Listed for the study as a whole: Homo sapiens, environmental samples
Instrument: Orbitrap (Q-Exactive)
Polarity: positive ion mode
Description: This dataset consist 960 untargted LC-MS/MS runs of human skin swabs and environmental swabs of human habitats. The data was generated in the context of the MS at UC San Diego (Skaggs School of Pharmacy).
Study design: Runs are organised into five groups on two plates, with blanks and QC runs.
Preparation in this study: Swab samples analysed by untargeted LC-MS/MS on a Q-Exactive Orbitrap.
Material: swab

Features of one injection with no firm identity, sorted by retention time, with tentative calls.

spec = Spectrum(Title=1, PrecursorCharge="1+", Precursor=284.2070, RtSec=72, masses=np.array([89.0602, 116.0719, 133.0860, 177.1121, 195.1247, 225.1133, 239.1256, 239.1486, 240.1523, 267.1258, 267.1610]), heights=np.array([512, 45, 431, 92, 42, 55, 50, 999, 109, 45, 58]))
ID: Tentatively 3,6,9,12,15-Pentaoxaheptadecan-1-ol, CCOCCOCCOCCOCCOCCO (C12H26O6, [M+NH4]+). Likely class: Organooxygen compounds. Estimated probability 0.52.
Possible structures for C12H26O6 [M+NH4]+ (probability): 3,6,9,12,15-Pentaoxaheptadecan-1-ol, CCOCCOCCOCCOCCOCCO 52%; something else 48%
Assigned peaks: 89.0602 C4H9O2+; 133.0860 C6H13O3+; 239.1486 C10H23O6+ (loss of C2H7N)

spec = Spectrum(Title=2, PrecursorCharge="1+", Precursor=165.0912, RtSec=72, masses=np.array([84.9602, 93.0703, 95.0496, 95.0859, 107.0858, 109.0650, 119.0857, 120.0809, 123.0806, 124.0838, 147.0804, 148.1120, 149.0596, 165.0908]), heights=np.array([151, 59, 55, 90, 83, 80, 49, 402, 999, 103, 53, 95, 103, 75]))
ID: Fragments with one fitting formula: 120.0809 C8H10N+, 109.0650 C7H9O+, 107.0858 C8H11+, 95.0859 C7H11+, 95.0496 C6H7O+, 93.0703 C7H9+. Often a marker: 120.0809 (phenylalanine immonium); isomers are possible. No formula scored well. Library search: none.

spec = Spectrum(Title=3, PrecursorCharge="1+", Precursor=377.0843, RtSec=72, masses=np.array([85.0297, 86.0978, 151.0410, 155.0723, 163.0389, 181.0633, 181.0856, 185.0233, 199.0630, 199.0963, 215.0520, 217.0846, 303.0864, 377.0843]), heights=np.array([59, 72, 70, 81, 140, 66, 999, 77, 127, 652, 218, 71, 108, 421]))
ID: Tentatively Chlorogenic Acid, O=C(C=Cc1ccc(O)c(O)c1)OC1CC(O)(C(=O)O)CC(O)C1O (C16H18O9, [M+Na]+). Estimated probability 0.64.
Possible structures for C16H18O9 [M+Na]+ (probability): Chlorogenic Acid, O=C(C=Cc1ccc(O)c(O)c1)OC1CC(O)(C(=O)O)CC(O)C1O 64%; Cryptochlorogenic acid, O=C(C=Cc1ccc(O)c(O)c1)OC1C(O)CC(O)(C(=O)O)CC1O 12%; O=COC1(O)CC(O)C(OC(=O)C=Cc2ccc(O)c(O)c2)C(O)C1 4%; 1-Caffeoylquinic acid, O=C(C=Cc1ccc(O)c(O)c1)OC1(C(=O)O)CC(O)C(O)C(O)C1 4%; something else 16%
Assigned peaks: 163.0389 C9H7O3+; 181.0633 C11H10NaO+; 181.0856 C10H13O3+; 199.0963 C10H15O4+; 215.0520 C7H12NaO6+; 217.0846 C11H14NaO3+; 303.0864 C16H15O6+ (loss of H3NaO3); 377.0843 precursor
